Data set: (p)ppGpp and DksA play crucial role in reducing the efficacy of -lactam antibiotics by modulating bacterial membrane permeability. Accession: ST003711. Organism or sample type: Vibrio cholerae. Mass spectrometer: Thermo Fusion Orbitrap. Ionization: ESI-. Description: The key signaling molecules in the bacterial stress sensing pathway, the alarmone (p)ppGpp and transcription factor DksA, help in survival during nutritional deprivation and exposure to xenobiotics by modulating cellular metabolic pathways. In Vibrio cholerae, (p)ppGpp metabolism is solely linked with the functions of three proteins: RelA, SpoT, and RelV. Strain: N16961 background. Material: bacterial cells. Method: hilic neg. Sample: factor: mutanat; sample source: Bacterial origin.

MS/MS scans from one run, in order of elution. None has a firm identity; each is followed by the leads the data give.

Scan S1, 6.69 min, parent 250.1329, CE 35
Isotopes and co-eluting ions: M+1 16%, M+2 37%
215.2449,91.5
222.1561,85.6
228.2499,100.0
Tentative composition C10H21ClN3O2-. This ion alone may not settle the call.

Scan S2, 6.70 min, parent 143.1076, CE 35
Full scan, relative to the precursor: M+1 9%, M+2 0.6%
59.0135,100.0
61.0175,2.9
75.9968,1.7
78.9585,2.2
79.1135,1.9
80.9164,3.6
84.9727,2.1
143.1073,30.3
C8H15O2-; most likely C8H16O2 as [M-H]-. No structure assigned.
Assigned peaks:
- 59.0135: C2H3O2- (loss of C6H12)
- 143.1073: C8H15O2- (precursor)
Chance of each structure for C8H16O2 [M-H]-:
- octanoate, CCCCCCCC(=O)O 0.09
- Hexyl acetate, CCCCCCOC(C)=O 0.06
- 3,3-dimethylhexanoic acid, CCCC(C)(C)CC(=O)O 0.03
- oct-4-ene-1,2-diol, CCCC=CCC(O)CO 0.03
- 3,5-dimethylhexanoic acid, CC(C)CC(C)CC(=O)O 0.03
- not listed 0.76

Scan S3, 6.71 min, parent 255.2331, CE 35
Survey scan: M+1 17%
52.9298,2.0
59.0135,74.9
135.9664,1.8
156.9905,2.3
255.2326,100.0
C16H31O2-; most likely C16H32O2 as [M-H]-. No structure assigned.
Assigned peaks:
- 59.0135: C2H3O2-
- 255.2326: C16H31O2- (precursor)
Chance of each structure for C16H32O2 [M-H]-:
- tetradecan-2-yl acetate, CCCCCCCCCCCCC(C)OC(C)=O 0.05
- Tetradecyl acetate, CCCCCCCCCCCCCCOC(C)=O 0.04
- tetradecan-6-yl acetate, CCCCCCCCC(CCCCC)OC(C)=O 0.04
- tetradecan-7-yl acetate, CCCCCCCC(CCCCCC)OC(C)=O 0.04
- not listed 0.83

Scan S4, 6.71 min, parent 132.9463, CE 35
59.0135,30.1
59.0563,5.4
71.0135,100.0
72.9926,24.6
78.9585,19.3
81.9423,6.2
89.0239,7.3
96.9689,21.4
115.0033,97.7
Not annotated. The spectrum may be mixed.

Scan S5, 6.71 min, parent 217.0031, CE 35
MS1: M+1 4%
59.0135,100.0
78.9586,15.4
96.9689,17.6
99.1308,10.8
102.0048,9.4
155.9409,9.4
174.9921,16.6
Reads as inorganic or metal-containing ion. This scan alone may not settle the call.

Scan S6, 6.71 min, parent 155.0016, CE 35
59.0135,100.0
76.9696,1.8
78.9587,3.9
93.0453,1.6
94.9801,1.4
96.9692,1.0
Tentative composition C3H7O5S-. The call may need more than this one scan.
Assigned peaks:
- 59.0135: C2H3O2- (loss of CH4O3S)
Chance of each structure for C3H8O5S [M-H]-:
- LLQ, O=S(=O)(O)CC(O)CO 0.45
- 2,2-dihydroxypropane-1-sulfonic acid, CC(O)(O)CS(=O)(=O)O 0.03
- not listed 0.52

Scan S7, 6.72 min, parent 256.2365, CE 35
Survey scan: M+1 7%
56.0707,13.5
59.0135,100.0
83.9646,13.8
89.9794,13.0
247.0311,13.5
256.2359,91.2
Ion formula C16H31O2-; adduct and structure open. The selected precursor is its M+1 isotope peak.

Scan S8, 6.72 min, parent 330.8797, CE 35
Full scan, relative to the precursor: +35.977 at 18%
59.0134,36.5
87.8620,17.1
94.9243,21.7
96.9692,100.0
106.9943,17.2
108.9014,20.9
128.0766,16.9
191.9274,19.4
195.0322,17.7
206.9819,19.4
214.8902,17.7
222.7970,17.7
Reads as inorganic or metal-containing ion.

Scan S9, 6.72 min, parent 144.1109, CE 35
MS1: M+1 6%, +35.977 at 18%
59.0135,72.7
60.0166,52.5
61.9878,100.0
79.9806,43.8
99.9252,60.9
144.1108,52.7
Ion formula C8H15O2-; adduct and structure open. The selected precursor is its M+1 isotope peak.

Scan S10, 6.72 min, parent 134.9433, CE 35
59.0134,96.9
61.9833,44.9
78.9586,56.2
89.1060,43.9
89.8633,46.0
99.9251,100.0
Reads as inorganic or metal-containing ion. The spectrum may be mixed.

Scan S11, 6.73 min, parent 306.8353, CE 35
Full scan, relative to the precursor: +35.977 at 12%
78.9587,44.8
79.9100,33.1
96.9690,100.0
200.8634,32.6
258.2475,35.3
Reads as inorganic or metal-containing ion.

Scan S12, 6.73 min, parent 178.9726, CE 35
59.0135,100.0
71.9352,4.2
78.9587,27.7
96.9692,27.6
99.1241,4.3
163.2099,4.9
Likely salt cluster ion: C2H5O6PNa-. The spectrum may be mixed.

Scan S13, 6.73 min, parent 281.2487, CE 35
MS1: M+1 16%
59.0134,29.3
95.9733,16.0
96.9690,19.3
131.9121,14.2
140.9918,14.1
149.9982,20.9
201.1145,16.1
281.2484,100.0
Tentative composition C18H33O2-.

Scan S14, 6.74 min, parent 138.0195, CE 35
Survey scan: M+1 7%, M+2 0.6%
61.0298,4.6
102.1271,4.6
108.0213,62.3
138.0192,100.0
Ion formula C6H4NO3-; adduct and structure open.

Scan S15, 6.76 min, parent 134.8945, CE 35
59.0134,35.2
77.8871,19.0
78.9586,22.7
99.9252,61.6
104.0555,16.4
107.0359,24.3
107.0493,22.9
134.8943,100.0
Reads as inorganic or metal-containing ion. This scan alone may not settle the call. The spectrum may be mixed.

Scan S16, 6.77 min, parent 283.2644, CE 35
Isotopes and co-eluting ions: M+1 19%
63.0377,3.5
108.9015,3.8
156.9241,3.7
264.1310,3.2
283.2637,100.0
Tentative composition C18H35O2-.

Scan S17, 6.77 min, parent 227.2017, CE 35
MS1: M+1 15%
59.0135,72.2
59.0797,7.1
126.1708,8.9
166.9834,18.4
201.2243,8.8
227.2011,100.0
C14H27O2-; most likely C14H28O2 as [M-H]-. No structure assigned.
Assigned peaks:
- 59.0135: C2H3O2-
- 227.2011: C14H27O2- (precursor)
Chance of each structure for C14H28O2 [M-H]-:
- Dodecyl acetate, CCCCCCCCCCCCOC(C)=O 0.25
- not listed 0.75

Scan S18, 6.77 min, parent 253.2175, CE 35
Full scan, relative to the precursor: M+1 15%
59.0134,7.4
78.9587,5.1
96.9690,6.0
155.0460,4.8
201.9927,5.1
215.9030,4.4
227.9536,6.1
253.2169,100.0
Tentative composition C16H29O2-.

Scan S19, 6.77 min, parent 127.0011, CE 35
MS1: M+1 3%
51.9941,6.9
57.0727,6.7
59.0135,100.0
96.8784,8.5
Tentative composition C3H4NaO4-. This ion alone may not settle the call.
Assigned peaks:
- 59.0135: C2H3O2- (loss of CHNaO2)

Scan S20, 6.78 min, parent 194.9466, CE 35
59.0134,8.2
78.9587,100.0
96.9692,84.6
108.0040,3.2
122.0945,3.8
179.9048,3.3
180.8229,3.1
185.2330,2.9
Likely salt cluster ion: C2H5O6PK-.

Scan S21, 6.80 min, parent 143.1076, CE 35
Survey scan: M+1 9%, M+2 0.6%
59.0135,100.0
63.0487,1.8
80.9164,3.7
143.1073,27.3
C8H15O2-; most likely C8H16O2 as [M-H]-. No structure assigned.
Assigned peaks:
- 59.0135: C2H3O2- (loss of C6H12)
- 143.1073: C8H15O2- (precursor)
Chance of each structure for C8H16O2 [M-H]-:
- Hexyl acetate, CCCCCCOC(C)=O 0.25
- not listed 0.75

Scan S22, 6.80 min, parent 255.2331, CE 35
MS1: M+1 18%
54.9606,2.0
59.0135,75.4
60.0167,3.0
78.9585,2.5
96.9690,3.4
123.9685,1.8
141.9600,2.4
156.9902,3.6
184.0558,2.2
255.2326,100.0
Ion formula C16H31O2-; adduct and structure open. This scan alone may not settle the call.
Assigned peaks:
- 59.0135: C2H3O2-
- 255.2326: C16H31O2- (precursor)
Chance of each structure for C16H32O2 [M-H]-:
- tetradecan-2-yl acetate, CCCCCCCCCCCCC(C)OC(C)=O 0.06
- Tetradecyl acetate, CCCCCCCCCCCCCCOC(C)=O 0.05
- tetradecan-6-yl acetate, CCCCCCCCC(CCCCC)OC(C)=O 0.04
- tetradecan-7-yl acetate, CCCCCCCC(CCCCCC)OC(C)=O 0.04
- not listed 0.81

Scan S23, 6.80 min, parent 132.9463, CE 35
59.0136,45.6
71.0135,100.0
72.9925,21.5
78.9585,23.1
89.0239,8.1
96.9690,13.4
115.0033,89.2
No annotation. The spectrum may be mixed.

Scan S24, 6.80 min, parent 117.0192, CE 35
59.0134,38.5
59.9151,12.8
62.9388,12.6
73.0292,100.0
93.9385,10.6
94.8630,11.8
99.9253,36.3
Ion formula C4H5O4-; adduct and structure open. This scan alone may not settle the call. The spectrum may be mixed.
Assigned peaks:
- 59.0134: C2H3O2- (loss of C2H2O2)
- 73.0292: C3H5O2- (loss of CO2)

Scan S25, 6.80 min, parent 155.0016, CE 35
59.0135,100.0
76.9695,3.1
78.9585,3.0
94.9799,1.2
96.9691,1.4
Tentative composition C3H7O5S-. The call may need more than this one scan.
Assigned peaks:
- 59.0135: C2H3O2- (loss of CH4O3S)
Chance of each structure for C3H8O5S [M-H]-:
- LLQ, O=S(=O)(O)CC(O)CO 0.39
- not listed 0.61
